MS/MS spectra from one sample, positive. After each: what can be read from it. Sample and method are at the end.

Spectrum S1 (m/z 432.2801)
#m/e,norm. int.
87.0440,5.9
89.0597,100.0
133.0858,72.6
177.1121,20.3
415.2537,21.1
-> Likely Nonaethylene glycol, OCCOCCOCCOCCOCCOCCOCCOCCOCCO (C18H38O10, [M+NH4]+). Likely class: Organooxygen compounds. Confidence 0.88. Elutes at 3.9 min.
Possible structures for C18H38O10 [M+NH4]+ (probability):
  Nonaethylene glycol, OCCOCCOCCOCCOCCOCCOCCOCCOCCO: 0.88
  other: 0.12
Peak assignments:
  415.2537 C18H39O10+ loss of NH3
  177.1121 C8H17O4+ from *CCOCCOCCOCCO
  133.0858 C6H13O3+ from *CCOCCOCCO
  89.0597 C4H9O2+ from *CCOCCO
  87.0440 C4H7O2+

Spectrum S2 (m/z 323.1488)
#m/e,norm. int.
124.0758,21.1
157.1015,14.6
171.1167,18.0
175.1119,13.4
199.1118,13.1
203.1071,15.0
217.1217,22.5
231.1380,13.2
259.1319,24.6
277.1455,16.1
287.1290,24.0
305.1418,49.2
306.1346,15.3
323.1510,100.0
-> Neutral losses: 2 H2O to 287.1290, CH2O2 + H2O to 259.1319. By mass alone: 171.1167 C13H15+, 157.1015 C12H13+, 124.0758 C7H10NO+. Elutes at 4.5 min.

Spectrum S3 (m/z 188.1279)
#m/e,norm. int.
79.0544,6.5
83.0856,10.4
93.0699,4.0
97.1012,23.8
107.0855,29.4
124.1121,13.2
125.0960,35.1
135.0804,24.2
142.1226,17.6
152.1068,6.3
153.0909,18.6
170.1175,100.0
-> Tentatively 9-amino-9-oxononanoic acid, NC(=O)CCCCCCCC(=O)O (C9H17NO3, [M+H]+). Likely class: Fatty Acyls. Confidence 0.53. Elutes at 4.1 min.
Possible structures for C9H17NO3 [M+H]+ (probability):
  9-amino-9-oxononanoic acid, NC(=O)CCCCCCCC(=O)O: 0.53
  8-amino-7-oxononanoic acid, CC(N)C(=O)CCCCCC(=O)O: 0.07
  8-amino-2-methyl-8-oxooctanoic acid, CC(CCCCCC(N)=O)C(=O)O: 0.05
  other: 0.35
Peak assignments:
  170.1175 C9H16NO2+ loss of H2O
  153.0909 C9H13O2+ loss of H2O + NH3
  152.1068 C9H14NO+ loss of 2 H2O
  142.1226 C8H16NO+ loss of CH2O2
  135.0804 C9H11O+ loss of 2 H2O + NH3
  125.0960 C8H13O+ loss of CH5NO2
  124.1121 C8H14N+ loss of CH2O2 + H2O
  107.0855 C8H11+ loss of CH7NO3
  97.1012 C7H13+ loss of C2H5NO3
  93.0699 C7H9+ loss of C2H9NO3
  83.0856 C6H11+
  79.0544 C6H7+

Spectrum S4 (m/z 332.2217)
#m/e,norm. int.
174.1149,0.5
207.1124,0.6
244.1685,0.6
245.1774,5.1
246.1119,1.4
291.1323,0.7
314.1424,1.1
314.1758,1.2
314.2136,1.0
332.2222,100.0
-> Tentative composition C20H30NO3+. Confidence 0.64. Elutes at 3.9 min.
Peak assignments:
  332.2222 C20H30NO3+ precursor
  246.1119 C14H16NO3+ loss of C6H14
  245.1774 C16H23NO+•

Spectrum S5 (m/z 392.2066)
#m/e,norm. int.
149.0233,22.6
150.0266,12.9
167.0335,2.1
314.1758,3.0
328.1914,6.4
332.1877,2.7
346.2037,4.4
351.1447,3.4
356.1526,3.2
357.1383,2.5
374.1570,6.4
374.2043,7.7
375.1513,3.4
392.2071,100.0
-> Tentative composition C21H30NO6+. Elutes at 4.5 min.

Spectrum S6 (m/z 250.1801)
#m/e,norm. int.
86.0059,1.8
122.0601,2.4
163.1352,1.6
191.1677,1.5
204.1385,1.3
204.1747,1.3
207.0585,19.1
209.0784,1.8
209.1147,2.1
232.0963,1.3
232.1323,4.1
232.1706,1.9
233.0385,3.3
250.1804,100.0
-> Composition C15H24NO2+; not identified further. This scan alone may not settle the call. Elutes at 4.0 min.

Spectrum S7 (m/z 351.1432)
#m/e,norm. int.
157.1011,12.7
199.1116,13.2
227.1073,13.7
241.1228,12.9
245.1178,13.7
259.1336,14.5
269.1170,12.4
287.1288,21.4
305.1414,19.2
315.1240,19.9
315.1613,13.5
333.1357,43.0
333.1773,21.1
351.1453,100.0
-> Ion C18H23O7+, likely [M+H]+ of C18H22O7; structure open. Confidence 0.86. Elutes at 4.5 min.
Peak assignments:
  351.1453 C18H23O7+ precursor
  287.1288 C17H19O4+ loss of CH2O2 + H2O
  269.1170 C17H17O3+ loss of CH6O4
  259.1336 C16H19O3+ loss of C2H4O4
  245.1178 C15H17O3+
  241.1228 C16H17O2+
  227.1073 C15H15O2+
  199.1116 C14H15O+
  157.1011 C12H13+

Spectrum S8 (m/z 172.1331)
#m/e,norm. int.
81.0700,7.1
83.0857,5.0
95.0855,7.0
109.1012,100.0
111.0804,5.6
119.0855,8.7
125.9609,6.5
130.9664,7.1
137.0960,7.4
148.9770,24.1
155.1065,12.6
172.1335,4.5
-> Ion C9H18NO2+, likely [M+NH4]+ of C9H14O2; structure open. Confidence 0.81. Elutes at 4.3 min.
Peak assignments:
  172.1335 C9H18NO2+ precursor
  155.1065 C9H15O2+ loss of NH3
  137.0960 C9H13O+ loss of H2O + NH3
  119.0855 C9H11+ loss of 2 H2O + NH3
  111.0804 C7H11O+ loss of C2H7NO
  109.1012 C8H13+ loss of CH5NO2
  95.0855 C7H11+ loss of C2H7NO2
  83.0857 C6H11+ loss of C3H7NO2
  81.0700 C6H9+ loss of C3H9NO2

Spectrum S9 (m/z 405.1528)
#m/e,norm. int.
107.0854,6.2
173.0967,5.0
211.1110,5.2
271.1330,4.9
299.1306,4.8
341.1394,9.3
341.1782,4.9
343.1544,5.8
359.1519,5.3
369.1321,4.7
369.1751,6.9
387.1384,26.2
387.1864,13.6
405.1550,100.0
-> Tentative composition C21H25O8+. This ion alone may not settle the call. Confidence 0.68. Elutes at 4.5 min.
Peak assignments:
  405.1550 C21H25O8+ precursor
  369.1321 C21H21O6+ loss of 2 H2O
  343.1544 C20H23O5+ loss of CH2O3
  341.1394 C20H21O5+ loss of CH2O2 + H2O
  271.1330 C17H19O3+
  211.1110 C15H15O+
  173.0967 C12H13O+
  107.0854 C8H11+

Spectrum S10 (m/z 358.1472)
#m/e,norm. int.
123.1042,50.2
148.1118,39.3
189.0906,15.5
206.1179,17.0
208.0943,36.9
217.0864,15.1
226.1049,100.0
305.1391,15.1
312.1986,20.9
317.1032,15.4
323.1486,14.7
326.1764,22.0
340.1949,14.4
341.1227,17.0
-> Ion C14H25NNaO8+, likely [M+Na]+ of C14H25NO8; structure open. This scan alone may not settle the call. Confidence 0.91. Elutes at 3.9 min.
Peak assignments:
  226.1049 C9H17NNaO4+
  217.0864 C13H13O3+
  208.0943 C9H15NNaO3+
  206.1179 C12H16NO2+
  189.0906 C12H13O2+
  148.1118 C10H14N+

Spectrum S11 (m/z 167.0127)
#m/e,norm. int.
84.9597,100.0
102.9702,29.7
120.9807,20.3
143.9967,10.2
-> Reads as inorganic or metal-containing ion. Confidence 0.80. Elutes at 4.1 min.

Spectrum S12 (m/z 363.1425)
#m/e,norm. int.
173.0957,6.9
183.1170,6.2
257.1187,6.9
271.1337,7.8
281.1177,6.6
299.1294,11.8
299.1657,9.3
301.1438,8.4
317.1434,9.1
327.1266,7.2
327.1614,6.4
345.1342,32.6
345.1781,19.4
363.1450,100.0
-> Ion C19H23O7+, likely [M+H]+ of C19H22O7; structure open. Confidence 0.77. Elutes at 4.5 min.
Possible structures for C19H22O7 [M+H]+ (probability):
  Nagilactone C, CC(C)c1oc(=O)cc2c1C(O)C1OC(=O)C3(C)C(O)C4OC4C2(C)C13: 0.15
  other: 0.85
Peak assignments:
  363.1450 C19H23O7+ precursor
  345.1342 C19H21O6+ loss of H2O
  301.1438 C18H21O4+ loss of CH2O3
  281.1177 C18H17O3+ loss of CH6O4
  271.1337 C17H19O3+ loss of C2H4O4
  183.1170 C14H15+
  173.0957 C12H13O+

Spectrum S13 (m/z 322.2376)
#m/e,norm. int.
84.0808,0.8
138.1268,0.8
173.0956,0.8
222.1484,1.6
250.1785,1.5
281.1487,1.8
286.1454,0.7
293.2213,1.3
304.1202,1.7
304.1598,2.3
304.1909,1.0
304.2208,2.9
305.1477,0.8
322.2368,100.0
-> Tentative composition C19H32NO3+. This scan alone may not settle the call. Elutes at 4.0 min.

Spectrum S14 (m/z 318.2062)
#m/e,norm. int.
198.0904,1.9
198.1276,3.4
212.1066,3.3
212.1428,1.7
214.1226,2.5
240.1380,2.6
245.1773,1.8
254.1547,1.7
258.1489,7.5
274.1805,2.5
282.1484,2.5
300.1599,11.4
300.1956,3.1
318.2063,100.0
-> Tentative composition C19H28NO3+. Confidence 0.51. Elutes at 4.1 min.
Peak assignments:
  318.2063 C19H28NO3+ precursor
  300.1956 C19H26NO2+ loss of H2O
  274.1805 C17H24NO2+ loss of C2H4O
  258.1489 C16H20NO2+ loss of C3H8O
  254.1547 C17H20NO+ loss of C2H8O2
  245.1773 C16H23NO+•
  240.1380 C16H18NO+ loss of C3H10O2
  214.1226 C14H16NO+
  212.1428 C15H18N+
  198.1276 C14H16N+

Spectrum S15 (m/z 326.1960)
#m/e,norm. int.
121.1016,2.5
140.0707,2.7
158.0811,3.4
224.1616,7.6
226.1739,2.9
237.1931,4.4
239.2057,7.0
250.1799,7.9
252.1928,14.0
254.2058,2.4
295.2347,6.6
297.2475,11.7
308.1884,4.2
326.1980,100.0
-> Tentative composition C17H28NO5+. Elutes at 4.1 min.

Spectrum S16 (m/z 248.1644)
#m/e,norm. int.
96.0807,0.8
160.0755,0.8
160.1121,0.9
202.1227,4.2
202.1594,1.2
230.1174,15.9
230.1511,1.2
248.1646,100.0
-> Ion C15H22NO2+, likely [M+H]+ of C15H21NO2; structure open. Elutes at 3.8 min.

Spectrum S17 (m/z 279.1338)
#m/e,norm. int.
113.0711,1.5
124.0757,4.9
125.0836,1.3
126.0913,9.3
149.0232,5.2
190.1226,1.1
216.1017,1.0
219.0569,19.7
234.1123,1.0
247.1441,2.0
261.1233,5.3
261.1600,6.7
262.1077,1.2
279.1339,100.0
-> Tentative composition C14H19N2O4+. This scan alone may not settle the call. Elutes at 3.8 min.

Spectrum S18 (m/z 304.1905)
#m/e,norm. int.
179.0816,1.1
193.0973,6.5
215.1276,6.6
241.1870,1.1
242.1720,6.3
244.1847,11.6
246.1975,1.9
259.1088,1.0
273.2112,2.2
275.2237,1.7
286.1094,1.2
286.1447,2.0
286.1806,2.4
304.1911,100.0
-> Tentative composition C18H26NO3+. Elutes at 4.2 min.

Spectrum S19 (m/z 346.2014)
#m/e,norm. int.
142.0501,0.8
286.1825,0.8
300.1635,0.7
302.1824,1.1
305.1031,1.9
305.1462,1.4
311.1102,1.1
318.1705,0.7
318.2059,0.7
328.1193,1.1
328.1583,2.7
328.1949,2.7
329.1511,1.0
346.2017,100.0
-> Tentative composition C20H28NO4+. This scan alone may not settle the call. Elutes at 3.6 min.

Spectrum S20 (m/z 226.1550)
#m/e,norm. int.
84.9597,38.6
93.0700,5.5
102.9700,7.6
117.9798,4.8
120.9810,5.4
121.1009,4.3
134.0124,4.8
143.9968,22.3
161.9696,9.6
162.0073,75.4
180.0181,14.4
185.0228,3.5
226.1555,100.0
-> Tentative composition C11H20N3O2+. This scan alone may not settle the call. Some main peaks are unassigned, so the spectrum may be mixed. Elutes at 4.0 min.

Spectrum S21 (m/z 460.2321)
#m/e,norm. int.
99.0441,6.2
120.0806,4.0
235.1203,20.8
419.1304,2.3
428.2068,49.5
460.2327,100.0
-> Neutral losses: CH4O to 428.2068. Formula candidates: C25H34NO7+ (score 0.63, explains 87%). Assuming C25H34NO7+: assigned ions: 428.2068 C24H30NO6+, 99.0441 C5H7O2+. Elutes at 4.2 min.

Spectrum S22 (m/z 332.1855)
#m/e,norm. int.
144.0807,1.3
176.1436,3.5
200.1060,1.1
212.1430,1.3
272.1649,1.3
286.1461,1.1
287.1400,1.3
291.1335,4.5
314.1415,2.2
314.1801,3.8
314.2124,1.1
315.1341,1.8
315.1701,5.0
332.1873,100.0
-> Neutral losses: C2H4O2 to 272.1649. By mass alone: 144.0807 C10H10N+. Elutes at 3.5 min.

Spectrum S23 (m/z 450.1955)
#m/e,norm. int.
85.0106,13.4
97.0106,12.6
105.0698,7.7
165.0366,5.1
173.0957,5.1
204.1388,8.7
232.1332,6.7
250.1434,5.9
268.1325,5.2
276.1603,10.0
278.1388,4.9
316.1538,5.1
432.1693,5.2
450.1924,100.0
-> By mass alone: 105.0698 C8H9+. Formula candidates: C23H32NO6S+ (score 0.11, explains 91%). Elutes at 4.1 min.

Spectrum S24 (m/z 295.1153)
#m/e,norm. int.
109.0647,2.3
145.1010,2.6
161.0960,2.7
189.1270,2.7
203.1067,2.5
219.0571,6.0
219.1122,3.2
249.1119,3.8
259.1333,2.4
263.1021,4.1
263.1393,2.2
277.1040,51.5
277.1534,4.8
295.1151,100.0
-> Ion C13H20NaO6+, likely [M+Na]+ of C13H20O6; structure open. Confidence 0.75. Elutes at 4.3 min.
Peak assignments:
  295.1151 C13H20NaO6+ precursor
  277.1040 C13H18NaO5+ loss of H2O
  203.1067 C13H15O2+ loss of H5NaO4
  161.0960 C11H13O+
  145.1010 C11H13+
  109.0647 C7H9O+

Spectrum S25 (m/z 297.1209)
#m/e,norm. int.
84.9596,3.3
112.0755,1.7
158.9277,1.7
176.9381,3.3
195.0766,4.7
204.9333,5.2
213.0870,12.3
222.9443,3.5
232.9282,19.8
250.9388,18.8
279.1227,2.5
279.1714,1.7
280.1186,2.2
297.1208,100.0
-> Tentative composition C15H18N2NaO3+. This ion alone may not settle the call. Elutes at 3.9 min.

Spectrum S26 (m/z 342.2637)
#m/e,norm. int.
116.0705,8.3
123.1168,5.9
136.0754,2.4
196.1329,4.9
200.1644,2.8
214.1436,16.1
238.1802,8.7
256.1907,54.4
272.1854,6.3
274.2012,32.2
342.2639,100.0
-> Tentative composition C19H36NO4+. Confidence 0.82. Elutes at 3.7 min.
Peak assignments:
  342.2639 C19H36NO4+ precursor
  274.2012 C14H28NO4+ loss of C5H8
  272.1854 C14H26NO4+ loss of C5H10
  256.1907 C14H26NO3+ loss of C5H10O
  238.1802 C14H24NO2+
  214.1436 C11H20NO3+
  200.1644 C11H22NO2+
  196.1329 C11H18NO2+
  136.0754 C8H10NO+
  123.1168 C9H15+
  116.0705 C5H10NO2+

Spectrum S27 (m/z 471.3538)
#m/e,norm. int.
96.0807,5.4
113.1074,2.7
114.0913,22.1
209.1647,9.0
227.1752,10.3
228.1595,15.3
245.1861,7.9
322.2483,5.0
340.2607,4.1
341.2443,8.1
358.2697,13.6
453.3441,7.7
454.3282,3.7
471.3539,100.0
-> Likely NCCCCCC(=O)NCCCCCC(=O)NCCCCCC(=O)NCCCCCC(=O)O (C24H46N4O5, [M+H]+). Confidence 0.77. Elutes at 4.0 min.
Possible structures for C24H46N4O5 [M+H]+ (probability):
  NCCCCCC(=O)NCCCCCC(=O)NCCCCCC(=O)NCCCCCC(=O)O: 0.77
  other: 0.23
Peak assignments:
  471.3539 C24H47N4O5+ precursor
  454.3282 C24H44N3O5+ loss of NH3
  453.3441 C24H45N4O4+ loss of H2O
  358.2697 C18H36N3O4+ from *NCCCCCC(=O)NCCCCCC(=O)NCCCCCC(=O)O
  341.2443 C18H33N2O4+ from *CCCCCC(=O)NCCCCCC(=O)NCCCCCC(=O)O
  322.2483 C18H32N3O2+
  245.1861 C12H25N2O3+ from *NCCCCCC(=O)NCCCCCC(=O)O
  228.1595 C12H22NO3+ from *CCCCCC(=O)NCCCCCC(=O)O
  227.1752 C12H23N2O2+ from *C(=O)CCCCCNC(=O)CCCCCN
  209.1647 C12H21N2O+
  114.0913 C6H12NO+ from *C(=O)CCCCCN
  113.1074 C6H13N2+
  96.0807 C6H10N+

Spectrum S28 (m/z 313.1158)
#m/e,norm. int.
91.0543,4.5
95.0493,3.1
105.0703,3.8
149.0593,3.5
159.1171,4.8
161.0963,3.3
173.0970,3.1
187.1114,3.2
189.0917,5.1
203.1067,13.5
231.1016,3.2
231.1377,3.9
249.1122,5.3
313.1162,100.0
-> Tentative composition C15H18N2NaO4+. This ion alone may not settle the call. Confidence 0.86. Elutes at 4.5 min.
Peak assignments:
  313.1162 C15H18N2NaO4+ precursor
  249.1122 C14H17O4+ loss of CHN2Na
  231.1016 C14H15O3+ loss of CH3N2NaO
  203.1067 C13H15O2+
  189.0917 C12H13O2+
  187.1114 C13H15O+
  173.0970 C12H13O+
  161.0963 C11H13O+
  159.1171 C12H15+
  149.0593 C9H9O2+
  105.0703 C8H9+
  95.0493 C6H7O+
  91.0543 C7H7+

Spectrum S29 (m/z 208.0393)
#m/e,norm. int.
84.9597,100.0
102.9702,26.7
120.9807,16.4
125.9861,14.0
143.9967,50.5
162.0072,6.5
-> Probably not a sample metabolite as such: calcium adduct ion, CaC7H10N3O2+. Confidence 0.80. Elutes at 4.3 min.

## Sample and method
Source given for the study: environmental samples
Acquired on: Q Exactive
Extract: solid phase extraction (PPL), methanol
Method: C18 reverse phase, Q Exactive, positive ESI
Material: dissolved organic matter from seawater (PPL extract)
Data set: Lab ETNP 2017 and 2018
